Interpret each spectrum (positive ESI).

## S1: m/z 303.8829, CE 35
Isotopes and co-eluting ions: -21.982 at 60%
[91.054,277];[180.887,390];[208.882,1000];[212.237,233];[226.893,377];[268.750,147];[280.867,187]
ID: Likely inorganic or metal-containing ion. Confidence 0.80. Elutes at 11.7 min.

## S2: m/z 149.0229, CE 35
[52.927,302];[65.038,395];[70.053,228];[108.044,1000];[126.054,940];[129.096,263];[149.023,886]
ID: Ion formula C8H5O3+; adduct and structure open. A better scan would help confirm this. Much of the strong signal is not assigned to this ion. The spectrum may be mixed. Elutes at 11.7 min.

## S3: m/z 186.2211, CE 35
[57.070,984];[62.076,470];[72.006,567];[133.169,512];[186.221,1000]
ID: Ion formula C12H28N+; adduct and structure open. Elutes at 11.7 min.

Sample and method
Sample origin: Homo sapiens
Instrument: Obitrap ID-X Tribrid
Method: HILIC, positive ESI, metabolomics
Material: tibial bone
Decomposition stage: Fresh
Clinical group: deceased body donor
Time: 2-10 days (fresh, pre-placement)
Dataset: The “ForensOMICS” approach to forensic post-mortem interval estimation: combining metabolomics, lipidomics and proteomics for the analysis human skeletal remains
